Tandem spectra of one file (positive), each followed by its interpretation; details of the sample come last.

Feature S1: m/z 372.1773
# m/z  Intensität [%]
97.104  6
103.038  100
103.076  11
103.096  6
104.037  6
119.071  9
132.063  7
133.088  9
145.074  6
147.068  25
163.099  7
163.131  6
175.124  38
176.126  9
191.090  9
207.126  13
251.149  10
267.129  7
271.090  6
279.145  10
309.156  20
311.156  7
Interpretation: Fragments with one fitting formula: 163.131 C8H19O3+, 103.038 C4H7O3+. No confident formula. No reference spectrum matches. RT 2.9 min.

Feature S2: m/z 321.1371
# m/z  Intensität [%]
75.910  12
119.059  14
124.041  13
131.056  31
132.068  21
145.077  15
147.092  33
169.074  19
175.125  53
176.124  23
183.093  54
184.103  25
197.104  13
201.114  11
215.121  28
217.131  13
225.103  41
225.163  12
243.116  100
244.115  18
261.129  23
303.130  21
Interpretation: Precursor loses H2O to 303.130. Candidate ion formulas, none certain: C13H26N2O3PS+ (100% of fragment height). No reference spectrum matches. RT 2.6 min.

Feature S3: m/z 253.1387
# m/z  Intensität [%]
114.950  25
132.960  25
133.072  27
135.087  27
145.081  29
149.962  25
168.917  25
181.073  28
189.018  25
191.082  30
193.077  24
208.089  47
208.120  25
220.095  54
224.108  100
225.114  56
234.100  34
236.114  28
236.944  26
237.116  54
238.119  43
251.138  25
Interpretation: Precursor loses NH3 to 236.114, CH3NO to 208.120. No confident formula. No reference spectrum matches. RT 2.6 min.

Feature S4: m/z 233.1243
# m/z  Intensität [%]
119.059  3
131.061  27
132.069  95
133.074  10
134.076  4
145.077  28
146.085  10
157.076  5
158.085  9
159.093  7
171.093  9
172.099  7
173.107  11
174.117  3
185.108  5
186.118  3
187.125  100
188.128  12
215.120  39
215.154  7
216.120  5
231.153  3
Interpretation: Tentatively Pirmagrel, O=C(O)CCCCCc1cccc2cncn12 or a related isomer (C13H16N2O2, [M+H]+). RT 2.6 min.
Chance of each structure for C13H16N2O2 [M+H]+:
- Pirmagrel, O=C(O)CCCCCc1cccc2cncn12, p=42%
- 6-(1H-benzimidazol-2-yl)hexanoic acid, O=C(O)CCCCCc1nc2ccccc2[nH]1, p=6%
- other, p=52%
Fragment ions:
- 157.076 C10H9N2+ (C3H8O2 lost)
- 159.093 C10H11N2+ (C3H6O2 lost)
- 171.093 C11H11N2+ (C2H6O2 lost)
- 173.107 C11H13N2+ (C2H4O2 lost)
- 185.108 C12H13N2+ (CH4O2 lost)
- 187.125 C12H15N2+ (CH2O2 lost)
- 215.120 C13H15N2O+ (H2O lost)

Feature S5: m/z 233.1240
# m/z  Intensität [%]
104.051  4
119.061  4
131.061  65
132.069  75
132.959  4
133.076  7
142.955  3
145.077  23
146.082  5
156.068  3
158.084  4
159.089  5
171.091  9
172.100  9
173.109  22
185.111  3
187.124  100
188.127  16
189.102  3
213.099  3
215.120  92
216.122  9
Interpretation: Tentatively Pirmagrel, O=C(O)CCCCCc1cccc2cncn12 or a related isomer (C13H16N2O2, [M+H]+). RT 2.5 min.
Chance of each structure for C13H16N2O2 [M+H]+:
- Pirmagrel, O=C(O)CCCCCc1cccc2cncn12, p=42%
- 6-(1H-benzimidazol-2-yl)hexanoic acid, O=C(O)CCCCCc1nc2ccccc2[nH]1, p=6%
- other, p=52%
Fragment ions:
- 104.051 C7H6N+ (C6H11NO2 lost)
- 133.076 C8H9N2+ (C5H8O2 lost)
- 171.091 C11H11N2+ (C2H6O2 lost)
- 173.109 C11H13N2+ (C2H4O2 lost)
- 187.124 C12H15N2+ (CH2O2 lost)
- 215.120 C13H15N2O+ (H2O lost)

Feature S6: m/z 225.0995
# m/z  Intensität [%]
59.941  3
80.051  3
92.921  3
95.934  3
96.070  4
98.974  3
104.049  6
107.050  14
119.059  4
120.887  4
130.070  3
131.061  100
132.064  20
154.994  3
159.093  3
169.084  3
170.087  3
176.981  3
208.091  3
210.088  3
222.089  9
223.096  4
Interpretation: Tentative composition C14H13N2O+. RT 2.4 min.
Fragment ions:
- 104.049 C7H6N+ (C7H7NO lost)
- 107.050 C7H7O+ (C7H6N2 lost)

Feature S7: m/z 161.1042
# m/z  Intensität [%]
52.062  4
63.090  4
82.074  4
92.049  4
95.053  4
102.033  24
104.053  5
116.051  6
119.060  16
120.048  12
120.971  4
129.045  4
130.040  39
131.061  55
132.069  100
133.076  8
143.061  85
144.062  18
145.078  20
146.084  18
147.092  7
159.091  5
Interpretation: Likely formula C10H12N2 ([M+H]+, ion C10H13N2+). RT 2.4 min.
Chance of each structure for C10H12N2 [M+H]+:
- 2-propyl-1H-benzimidazole, CCCc1nc2ccccc2[nH]1, p=23%
- other, p=77%
Fragment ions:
- 92.049 C6H6N+ (C4H7N lost)
- 102.033 C7H4N+ (C3H9N lost)
- 119.060 C7H7N2+ (C3H6 lost)
- 133.076 C8H9N2+ (C2H4 lost)
- 147.092 C9H11N2+ (CH2 lost)

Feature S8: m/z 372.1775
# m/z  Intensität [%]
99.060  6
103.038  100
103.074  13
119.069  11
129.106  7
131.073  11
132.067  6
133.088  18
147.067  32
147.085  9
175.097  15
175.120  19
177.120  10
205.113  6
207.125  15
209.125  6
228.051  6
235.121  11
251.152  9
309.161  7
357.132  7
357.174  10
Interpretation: Fragments with one fitting formula: 119.069 C5H11O3+, 103.038 C4H7O3+. No confident formula. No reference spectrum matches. RT 2.9 min.

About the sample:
Mass spectrometer: impact
Material: sea spray aerosol
Method: injection 5 uL
Extract: aerosol headspace collection
Dataset: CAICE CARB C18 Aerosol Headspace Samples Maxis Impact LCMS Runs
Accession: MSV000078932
